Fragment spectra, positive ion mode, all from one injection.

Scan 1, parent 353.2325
122.001[9]
223.091[21]
247.167[12] = C16H23O2+
281.159[9]
305.210[100] = C19H29O3+ (CH4O2 lost)
306.213[17]
335.271[8]
350.239[10]
351.198[13]
351.252[30]
Assignment: Best ion formula, uncertain: C20H33O5+. Confidence 0.59. RT 365 s.
Candidates for C20H32O5 [M+H]+, with the chance of each: CC1CCC2C(C)(CO)C(O)CCC2(C)C12CCC1(COC(=O)C1)O2, p=0.30 | 9,13-Epoxy-3,18-dihydroxy-15,16-labdanolide, CC1CCC2C(C)(CO)C(O)CCC2(C)C12CC1(COC(=O)C1)CO2, p=0.13 | not listed, p=0.57

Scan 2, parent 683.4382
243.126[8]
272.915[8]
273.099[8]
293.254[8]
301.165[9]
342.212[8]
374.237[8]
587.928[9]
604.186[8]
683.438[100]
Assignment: Best ion formula, uncertain: C35H64NaO11+. This ion alone may not settle the call. RT 374 s.

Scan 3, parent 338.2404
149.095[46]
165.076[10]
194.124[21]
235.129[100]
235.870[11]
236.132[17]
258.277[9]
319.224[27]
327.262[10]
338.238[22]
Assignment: Best ion formula, uncertain: C20H33O4+. The selected precursor is its M+1 isotope peak. RT 378 s.

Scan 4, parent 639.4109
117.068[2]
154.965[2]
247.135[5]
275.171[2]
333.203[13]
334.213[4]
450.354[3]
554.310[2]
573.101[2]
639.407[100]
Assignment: Best ion formula, uncertain: C33H60NaO10+. This ion alone may not settle the call. RT 381 s.

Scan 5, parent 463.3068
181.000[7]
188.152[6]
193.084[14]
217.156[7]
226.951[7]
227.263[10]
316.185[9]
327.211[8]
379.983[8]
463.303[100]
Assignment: Best ion formula, uncertain: C25H44NaO6+. This ion alone may not settle the call. RT 388 s.

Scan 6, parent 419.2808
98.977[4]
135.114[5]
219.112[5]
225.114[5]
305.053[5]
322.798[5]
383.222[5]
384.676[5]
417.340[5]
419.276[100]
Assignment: Best ion formula, uncertain: C23H40NaO5+. This ion alone may not settle the call. RT 390 s.

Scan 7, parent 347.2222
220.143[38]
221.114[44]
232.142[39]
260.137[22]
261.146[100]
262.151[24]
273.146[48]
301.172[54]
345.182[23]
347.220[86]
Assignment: Best ion formula, uncertain: C21H31O4+. Much of the strong signal is not assigned to this ion. RT 415 s.

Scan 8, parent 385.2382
248.187[10]
257.151[47]
267.163[24]
273.180[16] = C16H26NaO2+
286.180[14]
297.181[15]
298.191[100]
303.186[13]
330.178[12]
385.234[48] = C22H34NaO4+ (precursor)
Assignment: Best ion formula, uncertain: C22H34NaO4+. This scan alone may not settle the call. Confidence 0.59. RT 435 s.

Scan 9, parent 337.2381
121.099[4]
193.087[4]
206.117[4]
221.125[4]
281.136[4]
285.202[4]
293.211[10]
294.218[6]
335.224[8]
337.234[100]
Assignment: Best ion formula, uncertain: C20H33O4+. RT 435 s.

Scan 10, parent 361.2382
193.121[8] = C12H17O2+
233.148[8]
235.134[15] = C14H19O3+
267.161[10] = C15H23O4+ (C7H10 lost)
274.191[64]
275.192[14]
286.312[7]
306.180[7]
359.215[18]
361.236[100] = C22H33O4+ (precursor)
Assignment: Best ion formula, uncertain: C22H33O4+. This scan alone may not settle the call. Confidence 0.79. RT 438 s.

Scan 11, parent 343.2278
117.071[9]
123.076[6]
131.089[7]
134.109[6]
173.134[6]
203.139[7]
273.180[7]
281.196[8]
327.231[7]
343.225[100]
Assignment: Best ion formula, uncertain: C22H31O3+. This scan alone may not settle the call. RT 442 s.

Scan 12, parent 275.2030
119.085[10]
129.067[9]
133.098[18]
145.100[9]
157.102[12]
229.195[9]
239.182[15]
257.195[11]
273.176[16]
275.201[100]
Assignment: Best ion formula, uncertain: C18H27O2+. RT 443 s.

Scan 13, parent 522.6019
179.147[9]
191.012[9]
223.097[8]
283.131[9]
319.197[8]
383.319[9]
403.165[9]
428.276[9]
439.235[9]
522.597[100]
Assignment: Best ion formula, uncertain: C36H76N+. This scan alone may not settle the call. RT 494 s.

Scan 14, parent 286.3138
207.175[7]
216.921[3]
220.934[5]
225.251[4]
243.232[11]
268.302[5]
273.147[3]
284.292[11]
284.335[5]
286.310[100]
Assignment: Best ion formula, uncertain: C18H40NO+. This scan alone may not settle the call. RT 499 s.

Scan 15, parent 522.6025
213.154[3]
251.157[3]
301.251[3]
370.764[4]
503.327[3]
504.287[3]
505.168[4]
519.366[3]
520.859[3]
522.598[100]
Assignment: Best ion formula, uncertain: C36H76N+. This scan alone may not settle the call. RT 524 s.

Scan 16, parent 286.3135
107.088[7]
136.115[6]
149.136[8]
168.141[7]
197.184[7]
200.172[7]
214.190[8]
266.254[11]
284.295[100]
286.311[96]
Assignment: The ion is C18H40NO+. This scan alone may not settle the call. RT 537 s.

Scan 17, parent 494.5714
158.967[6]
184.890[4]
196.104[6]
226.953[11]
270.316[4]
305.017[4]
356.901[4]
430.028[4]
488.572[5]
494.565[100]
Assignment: Best ion formula, uncertain: C34H72N+. This scan alone may not settle the call. RT 553 s.

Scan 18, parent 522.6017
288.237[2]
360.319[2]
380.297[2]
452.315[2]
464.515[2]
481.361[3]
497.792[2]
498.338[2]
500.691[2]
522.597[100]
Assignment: Best ion formula, uncertain: C36H76N+. This scan alone may not settle the call. RT 556 s.

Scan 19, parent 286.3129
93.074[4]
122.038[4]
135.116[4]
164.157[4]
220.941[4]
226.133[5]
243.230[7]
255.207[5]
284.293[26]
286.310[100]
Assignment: The ion is C18H40NO+. This scan alone may not settle the call. RT 561 s.

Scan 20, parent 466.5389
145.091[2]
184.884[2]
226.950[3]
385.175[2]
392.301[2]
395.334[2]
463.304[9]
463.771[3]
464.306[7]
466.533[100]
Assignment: Best ion formula, uncertain: C32H68N+. This scan alone may not settle the call. RT 583 s.

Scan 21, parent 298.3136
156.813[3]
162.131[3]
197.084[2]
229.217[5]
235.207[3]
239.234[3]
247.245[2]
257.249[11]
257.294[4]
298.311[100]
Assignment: Best ion formula, uncertain: C19H40NO+. This scan alone may not settle the call. RT 593 s.

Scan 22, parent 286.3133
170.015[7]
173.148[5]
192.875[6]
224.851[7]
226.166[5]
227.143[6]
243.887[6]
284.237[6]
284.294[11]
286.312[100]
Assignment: The ion is C18H40NO+. This scan alone may not settle the call. RT 593 s.

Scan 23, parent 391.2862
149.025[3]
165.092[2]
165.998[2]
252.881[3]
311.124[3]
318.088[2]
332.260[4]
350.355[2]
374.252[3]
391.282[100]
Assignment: Best ion formula, uncertain: C24H39O4+. This scan alone may not settle the call. RT 596 s.

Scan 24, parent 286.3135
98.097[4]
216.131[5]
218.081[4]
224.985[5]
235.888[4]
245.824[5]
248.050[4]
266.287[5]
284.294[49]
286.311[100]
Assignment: The ion is C18H40NO+. This scan alone may not settle the call. RT 628 s.

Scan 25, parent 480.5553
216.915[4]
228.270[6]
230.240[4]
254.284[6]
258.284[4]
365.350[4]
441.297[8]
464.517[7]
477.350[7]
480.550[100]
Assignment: Best ion formula, uncertain: C33H70N+. This scan alone may not settle the call. RT 633 s.

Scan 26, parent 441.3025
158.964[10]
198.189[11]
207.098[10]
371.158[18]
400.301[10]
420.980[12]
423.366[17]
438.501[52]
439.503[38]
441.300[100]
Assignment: Best ion formula, uncertain: C26H42NaO4+. This scan alone may not settle the call. Much of the strong signal is not assigned to this ion. RT 634 s.

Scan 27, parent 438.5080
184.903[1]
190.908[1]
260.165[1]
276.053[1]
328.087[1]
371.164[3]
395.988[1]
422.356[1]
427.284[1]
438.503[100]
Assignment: Best ion formula, uncertain: C30H64N+. This scan alone may not settle the call. RT 642 s.

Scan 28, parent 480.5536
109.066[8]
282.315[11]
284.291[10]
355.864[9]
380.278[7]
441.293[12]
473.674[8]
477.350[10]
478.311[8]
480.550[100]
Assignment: Best ion formula, uncertain: C33H70N+. This scan alone may not settle the call. RT 666 s.

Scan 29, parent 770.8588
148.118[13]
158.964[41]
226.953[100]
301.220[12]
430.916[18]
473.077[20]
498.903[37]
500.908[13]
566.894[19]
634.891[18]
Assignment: Probably not a sample metabolite as such: salt cluster ion, C11H7O18F6Na10+. This scan alone may not settle the call. Confidence 0.72. RT 666 s.

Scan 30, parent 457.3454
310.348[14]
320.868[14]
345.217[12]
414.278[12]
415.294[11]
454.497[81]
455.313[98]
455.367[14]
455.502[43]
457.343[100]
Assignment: Best ion formula, uncertain: C24H51NaO4P+. This scan alone may not settle the call. Much of the strong signal is not assigned to this ion. RT 669 s.

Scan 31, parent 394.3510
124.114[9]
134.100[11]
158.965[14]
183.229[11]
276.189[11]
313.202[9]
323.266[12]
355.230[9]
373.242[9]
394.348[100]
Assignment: Best ion formula, uncertain: C28H44N+. This scan alone may not settle the call. RT 675 s.

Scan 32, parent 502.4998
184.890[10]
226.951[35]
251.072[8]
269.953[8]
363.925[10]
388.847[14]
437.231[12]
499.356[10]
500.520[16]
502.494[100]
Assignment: Best ion formula, uncertain: C32H65NNaO+. This ion alone may not settle the call. RT 677 s.

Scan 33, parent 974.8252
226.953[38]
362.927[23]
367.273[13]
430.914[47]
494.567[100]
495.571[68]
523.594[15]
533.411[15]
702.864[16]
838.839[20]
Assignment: Best ion formula, uncertain: C63H108NO6+. This scan alone may not settle the call. Much of the strong signal is not assigned to this ion. RT 683 s.

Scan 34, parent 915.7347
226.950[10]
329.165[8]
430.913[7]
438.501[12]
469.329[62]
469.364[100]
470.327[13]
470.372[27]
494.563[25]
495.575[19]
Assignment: Best ion formula, uncertain: C58H100NaO6+. This scan alone may not settle the call. Confidence 0.74. RT 684 s.

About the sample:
Organism or sample type: Cyanobacteria
Instrument: maXis
Preparation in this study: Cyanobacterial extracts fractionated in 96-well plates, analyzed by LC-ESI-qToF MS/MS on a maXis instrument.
Method: LC-ESI-qToF MS/MS, maXis
Data set: Cyanobacteria
